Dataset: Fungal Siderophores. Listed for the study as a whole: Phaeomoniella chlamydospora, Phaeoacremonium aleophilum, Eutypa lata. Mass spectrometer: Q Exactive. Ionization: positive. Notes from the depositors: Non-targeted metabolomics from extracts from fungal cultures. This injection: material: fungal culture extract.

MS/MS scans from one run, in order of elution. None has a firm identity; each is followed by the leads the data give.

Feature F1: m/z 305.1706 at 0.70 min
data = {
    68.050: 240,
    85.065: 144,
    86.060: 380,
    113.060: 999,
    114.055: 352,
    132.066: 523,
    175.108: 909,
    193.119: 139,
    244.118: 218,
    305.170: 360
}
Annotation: Tentative composition C13H25N2O6+. Estimated probability 0.55.
Fragment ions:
305.170 = precursor
244.118 = C11H18NO5+
193.119 = C7H17N2O4+
175.108 = C7H15N2O3+
132.066 = C5H10NO3+
114.055 = C5H8NO2+
113.060 = C6H9O2+
86.060 = C4H8NO+
85.065 = C5H9O+
68.050 = C4H6N+
Ranked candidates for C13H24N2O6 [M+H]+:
CC(=CC(=O)N(O)CCCC(C(=O)O)[N+](C)(C)[O-])CCO (in silico), p=19%
something else, p=81%

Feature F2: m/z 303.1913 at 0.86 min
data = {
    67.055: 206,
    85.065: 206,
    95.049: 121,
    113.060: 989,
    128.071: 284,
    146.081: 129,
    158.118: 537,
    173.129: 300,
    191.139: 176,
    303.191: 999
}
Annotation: Small ions: 146.081 C6H12NO3+, 67.055 C5H7+. Ranked ion formulas (unconfirmed): C14H27N2O5+ (100% of fragment height).

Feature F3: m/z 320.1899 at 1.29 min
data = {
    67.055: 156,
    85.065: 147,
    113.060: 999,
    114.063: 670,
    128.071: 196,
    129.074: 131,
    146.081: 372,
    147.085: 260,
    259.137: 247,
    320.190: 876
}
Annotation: Small ions: 67.055 C5H7+.

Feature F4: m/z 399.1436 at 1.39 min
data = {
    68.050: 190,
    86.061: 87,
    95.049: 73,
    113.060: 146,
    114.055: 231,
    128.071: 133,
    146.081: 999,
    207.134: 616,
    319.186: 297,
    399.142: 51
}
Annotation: Losses from the precursor: SO3 to 319.186. Small ions: 114.055 C5H8NO2+, 86.061 C4H8NO+, 68.050 C4H6N+.

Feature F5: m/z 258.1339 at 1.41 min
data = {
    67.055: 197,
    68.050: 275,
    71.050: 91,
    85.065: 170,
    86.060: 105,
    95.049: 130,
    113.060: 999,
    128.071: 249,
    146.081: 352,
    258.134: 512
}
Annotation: Ion C12H20NO5+, likely [M+H]+ of C12H19NO5; structure open. Estimated probability 0.72.
Fragment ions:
258.134 = precursor
146.081 = C6H12NO3+
128.071 = C6H10NO2+
113.060 = C6H9O2+
95.049 = C6H7O+
86.060 = C4H8NO+
85.065 = C5H9O+
71.050 = C4H7O+
68.050 = C4H6N+
67.055 = C5H7+

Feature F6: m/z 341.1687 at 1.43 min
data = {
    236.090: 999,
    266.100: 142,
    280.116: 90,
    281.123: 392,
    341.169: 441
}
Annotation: Ranked ion formulas (unconfirmed): C16H25N2O6+ (89% of fragment height).

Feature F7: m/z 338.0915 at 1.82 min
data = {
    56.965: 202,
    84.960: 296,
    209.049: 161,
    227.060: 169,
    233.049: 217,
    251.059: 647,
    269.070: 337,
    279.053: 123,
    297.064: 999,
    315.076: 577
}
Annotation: Likely metal adduct ion. Estimated probability 0.71.

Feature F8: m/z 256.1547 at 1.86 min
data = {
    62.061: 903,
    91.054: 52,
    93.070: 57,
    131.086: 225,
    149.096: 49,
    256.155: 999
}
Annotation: Tentative composition C13H22NO4+. Estimated probability 0.62.
Fragment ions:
256.155 = precursor
149.096 = C10H13O+
131.086 = C10H11+
93.070 = C7H9+
91.054 = C7H7+
62.061 = C2H8NO+

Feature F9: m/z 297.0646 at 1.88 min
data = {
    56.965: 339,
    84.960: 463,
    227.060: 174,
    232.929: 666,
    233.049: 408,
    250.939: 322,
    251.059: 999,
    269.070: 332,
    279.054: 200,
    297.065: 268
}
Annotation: Likely metal adduct ion. Estimated probability 0.70.

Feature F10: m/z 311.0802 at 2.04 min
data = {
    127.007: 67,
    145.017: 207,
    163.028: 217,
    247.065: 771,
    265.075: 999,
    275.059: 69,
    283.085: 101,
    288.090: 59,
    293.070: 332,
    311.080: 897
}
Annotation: Losses from the precursor: H2O to 293.070, CO to 283.085, CH2O2 to 265.075, CH2O2 + H2O to 247.065. Ranked ion formulas (unconfirmed): C12H15N4O4S+ (92% of fragment height); C14H16ClN2O4+ (92% of fragment height). If right, neutral C12H14N4O4S, [M+H]+. Assuming C12H15N4O4S+: fragment formulas: 293.070 C12H13N4O3S+, 283.085 C11H15N4O3S+, 275.059 C12H11N4O2S+, 265.075 C11H13N4O2S+, 247.065 C11H11N4OS+.

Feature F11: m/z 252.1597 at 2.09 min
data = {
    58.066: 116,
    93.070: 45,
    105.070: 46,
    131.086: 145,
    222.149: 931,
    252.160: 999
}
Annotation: Ion C14H22NO3+, likely [M+H]+ of C14H21NO3; structure open. Estimated probability 0.82.
Fragment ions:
252.160 = precursor
222.149 = C13H20NO2+
131.086 = C10H11+
105.070 = C8H9+
93.070 = C7H9+
58.066 = C3H8N+

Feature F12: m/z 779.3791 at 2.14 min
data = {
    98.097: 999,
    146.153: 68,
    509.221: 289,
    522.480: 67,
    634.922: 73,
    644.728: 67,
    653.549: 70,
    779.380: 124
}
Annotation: Small ions: 146.153 C8H20NO+, 98.097 C6H12N+.

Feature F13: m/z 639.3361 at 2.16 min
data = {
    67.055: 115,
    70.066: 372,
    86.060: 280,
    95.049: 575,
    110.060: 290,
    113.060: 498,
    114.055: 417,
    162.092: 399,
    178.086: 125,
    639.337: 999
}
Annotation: Tentative composition C29H47N6O10+. Estimated probability 0.51.
Fragment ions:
639.337 = precursor
178.086 = C10H12NO2+
162.092 = C10H12NO+
114.055 = C5H8NO2+
113.060 = C6H9O2+
110.060 = C6H8NO+
95.049 = C6H7O+
86.060 = C4H8NO+
70.066 = C4H8N+
67.055 = C5H7+

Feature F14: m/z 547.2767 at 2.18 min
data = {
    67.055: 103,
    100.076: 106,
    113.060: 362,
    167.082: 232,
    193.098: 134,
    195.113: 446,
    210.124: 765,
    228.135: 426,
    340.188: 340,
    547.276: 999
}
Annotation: Small ions: 67.055 C5H7+.

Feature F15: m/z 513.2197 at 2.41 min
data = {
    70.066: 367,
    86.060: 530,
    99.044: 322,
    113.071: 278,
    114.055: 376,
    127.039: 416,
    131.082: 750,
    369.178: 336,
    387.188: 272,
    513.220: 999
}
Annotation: Small ions: 114.055 C5H8NO2+, 113.071 C5H9N2O+, 86.060 C4H8NO+, 70.066 C4H8N+. Often a marker: 70.066 (proline immonium); isomers are possible. Ranked ion formulas (unconfirmed): C27H33N2O8+ (100% of fragment height).

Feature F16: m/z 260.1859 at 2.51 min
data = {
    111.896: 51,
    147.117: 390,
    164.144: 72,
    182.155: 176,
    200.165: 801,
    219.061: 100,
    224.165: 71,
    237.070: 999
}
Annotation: Tentative composition C13H26NO4+. Estimated probability 0.51.
Fragment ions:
224.165 = C13H22NO2+
200.165 = C11H22NO2+
182.155 = C11H20NO+
164.144 = C11H18N+
147.117 = C11H15+

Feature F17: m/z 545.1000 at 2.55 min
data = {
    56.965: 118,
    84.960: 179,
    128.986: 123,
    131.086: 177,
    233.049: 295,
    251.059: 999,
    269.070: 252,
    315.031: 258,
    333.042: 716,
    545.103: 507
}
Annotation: Small ions: 131.086 C10H11+.

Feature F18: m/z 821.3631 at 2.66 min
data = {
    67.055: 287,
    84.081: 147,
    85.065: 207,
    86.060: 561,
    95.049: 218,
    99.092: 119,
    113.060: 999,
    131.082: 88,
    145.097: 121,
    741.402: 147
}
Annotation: Tentative composition C34H57N6O15S+. Estimated probability 0.67.
Fragment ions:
741.402 = C34H57N6O12+
145.097 = C6H13N2O2+
131.082 = C5H11N2O2+
113.060 = C6H9O2+
99.092 = C5H11N2+
95.049 = C6H7O+
86.060 = C4H8NO+
85.065 = C5H9O+
84.081 = C5H10N+
67.055 = C5H7+

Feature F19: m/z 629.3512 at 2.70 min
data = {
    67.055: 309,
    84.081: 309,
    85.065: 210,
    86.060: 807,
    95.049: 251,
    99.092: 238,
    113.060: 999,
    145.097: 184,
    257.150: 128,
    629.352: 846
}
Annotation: Small ions: 99.092 C5H11N2+, 86.060 C4H8NO+, 84.081 C5H10N+, 67.055 C5H7+. Often a marker: 84.081 (lysine or pipecolate immonium); isomers are possible. Ranked ion formulas (unconfirmed): C28H49N6O10+ (100% of fragment height).

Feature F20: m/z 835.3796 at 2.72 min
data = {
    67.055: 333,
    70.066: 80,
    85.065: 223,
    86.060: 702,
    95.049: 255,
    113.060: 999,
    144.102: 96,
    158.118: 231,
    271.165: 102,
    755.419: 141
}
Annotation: Small ions: 86.060 C4H8NO+, 70.066 C4H8N+, 67.055 C5H7+.

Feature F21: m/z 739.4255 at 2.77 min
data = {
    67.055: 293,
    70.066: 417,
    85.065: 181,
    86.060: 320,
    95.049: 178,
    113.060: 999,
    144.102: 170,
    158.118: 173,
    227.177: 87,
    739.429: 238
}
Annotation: Tentative composition C32H60N8NaO10+. This ion alone may not settle the call. Estimated probability 0.71.
Fragment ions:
739.429 = precursor
158.118 = C8H16NO2+
144.102 = C7H14NO2+
113.060 = C6H9O2+
95.049 = C6H7O+
86.060 = C4H8NO+
85.065 = C5H9O+
70.066 = C4H8N+
67.055 = C5H7+

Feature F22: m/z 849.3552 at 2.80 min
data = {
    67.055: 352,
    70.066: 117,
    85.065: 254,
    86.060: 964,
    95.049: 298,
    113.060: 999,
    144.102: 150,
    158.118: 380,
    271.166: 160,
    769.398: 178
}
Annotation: Small ions: 86.060 C4H8NO+, 70.066 C4H8N+, 67.055 C5H7+.

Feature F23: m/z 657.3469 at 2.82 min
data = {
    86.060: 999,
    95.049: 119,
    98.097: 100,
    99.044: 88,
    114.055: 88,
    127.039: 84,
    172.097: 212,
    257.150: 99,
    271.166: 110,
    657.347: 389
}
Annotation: Small ions: 114.055 C5H8NO2+, 98.097 C6H12N+, 86.060 C4H8NO+.

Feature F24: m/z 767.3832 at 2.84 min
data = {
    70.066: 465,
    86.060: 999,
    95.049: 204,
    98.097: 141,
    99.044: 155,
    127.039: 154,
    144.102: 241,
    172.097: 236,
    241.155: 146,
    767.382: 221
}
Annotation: Tentative composition C35H55N6O13+. Estimated probability 0.77.
Fragment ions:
767.382 = precursor
241.155 = C12H21N2O3+
172.097 = C8H14NO3+
144.102 = C7H14NO2+
127.039 = C6H7O3+
99.044 = C5H7O2+
98.097 = C6H12N+
95.049 = C6H7O+
86.060 = C4H8NO+
70.066 = C4H8N+

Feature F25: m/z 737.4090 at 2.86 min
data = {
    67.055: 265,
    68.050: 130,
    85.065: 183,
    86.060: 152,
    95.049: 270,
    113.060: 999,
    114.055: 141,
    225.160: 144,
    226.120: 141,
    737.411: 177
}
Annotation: Small ions: 114.055 C5H8NO2+, 86.060 C4H8NO+, 68.050 C4H6N+, 67.055 C5H7+.

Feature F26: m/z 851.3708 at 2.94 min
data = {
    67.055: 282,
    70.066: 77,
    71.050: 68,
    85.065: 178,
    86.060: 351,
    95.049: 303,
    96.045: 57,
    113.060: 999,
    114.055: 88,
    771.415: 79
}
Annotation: Small ions: 114.055 C5H8NO2+, 86.060 C4H8NO+, 70.066 C4H8N+, 67.055 C5H7+.

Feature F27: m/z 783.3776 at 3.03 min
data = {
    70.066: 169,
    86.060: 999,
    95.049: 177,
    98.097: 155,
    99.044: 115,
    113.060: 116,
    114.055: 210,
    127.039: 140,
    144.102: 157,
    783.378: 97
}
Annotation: Tentative composition C35H55N6O14+. Estimated probability 0.69.
Fragment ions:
783.378 = precursor
144.102 = C7H14NO2+
127.039 = C6H7O3+
114.055 = C5H8NO2+
113.060 = C6H9O2+
99.044 = C5H7O2+
98.097 = C6H12N+
95.049 = C6H7O+
86.060 = C4H8NO+
70.066 = C4H8N+

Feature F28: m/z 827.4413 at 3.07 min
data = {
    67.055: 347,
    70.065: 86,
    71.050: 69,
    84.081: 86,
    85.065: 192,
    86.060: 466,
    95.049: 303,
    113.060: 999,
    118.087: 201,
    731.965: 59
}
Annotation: Tentative composition C42H67O16+. Estimated probability 0.81.
Fragment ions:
113.060 = C6H9O2+
95.049 = C6H7O+
85.065 = C5H9O+
71.050 = C4H7O+
67.055 = C5H7+

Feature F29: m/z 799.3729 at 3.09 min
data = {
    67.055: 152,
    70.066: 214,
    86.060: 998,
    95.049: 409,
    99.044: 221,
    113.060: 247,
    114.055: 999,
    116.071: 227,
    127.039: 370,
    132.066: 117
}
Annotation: Small ions: 116.071 C5H10NO2+, 114.055 C5H8NO2+, 86.060 C4H8NO+, 70.066 C4H8N+, 67.055 C5H7+. Often a marker: 70.066 (proline immonium); isomers are possible.

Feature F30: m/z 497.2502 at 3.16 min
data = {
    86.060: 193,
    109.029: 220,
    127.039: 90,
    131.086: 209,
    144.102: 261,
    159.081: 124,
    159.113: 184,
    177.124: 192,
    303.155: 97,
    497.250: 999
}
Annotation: Small ions: 131.086 C10H11+, 86.060 C4H8NO+. Ranked ion formulas (unconfirmed): C24H37N2O9+ (100% of fragment height); C25H41N2O4S2+ (100% of fragment height); C28H37N2O4S+ (100% of fragment height).

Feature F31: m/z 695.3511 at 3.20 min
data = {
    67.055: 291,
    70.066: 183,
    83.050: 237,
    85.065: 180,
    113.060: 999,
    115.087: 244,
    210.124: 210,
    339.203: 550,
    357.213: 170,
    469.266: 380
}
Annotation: Small ions: 115.087 C5H11N2O+, 70.066 C4H8N+, 67.055 C5H7+. Often a marker: 70.066 (proline immonium); isomers are possible.

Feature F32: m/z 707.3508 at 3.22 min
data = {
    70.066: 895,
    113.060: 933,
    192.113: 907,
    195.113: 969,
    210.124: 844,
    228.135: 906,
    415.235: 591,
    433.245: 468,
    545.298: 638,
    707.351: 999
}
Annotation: Losses from the precursor: C6H10O5 to 545.298. Small ions: 70.066 C4H8N+. Often a marker: 70.066 (proline immonium); isomers are possible.

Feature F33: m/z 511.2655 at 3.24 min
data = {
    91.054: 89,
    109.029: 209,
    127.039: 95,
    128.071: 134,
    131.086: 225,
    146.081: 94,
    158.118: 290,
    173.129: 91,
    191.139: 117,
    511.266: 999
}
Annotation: Small ions: 146.081 C6H12NO3+, 131.086 C10H11+, 91.054 C7H7+. Often a marker: 91.054 (benzyl or tropylium); isomers are possible. Ranked ion formulas (unconfirmed): C25H39N2O9+ (100% of fragment height).

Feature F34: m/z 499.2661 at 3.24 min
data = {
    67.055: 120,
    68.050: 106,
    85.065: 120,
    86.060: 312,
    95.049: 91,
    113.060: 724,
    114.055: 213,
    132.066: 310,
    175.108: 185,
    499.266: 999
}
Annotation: Small ions: 114.055 C5H8NO2+, 86.060 C4H8NO+, 68.050 C4H6N+, 67.055 C5H7+.
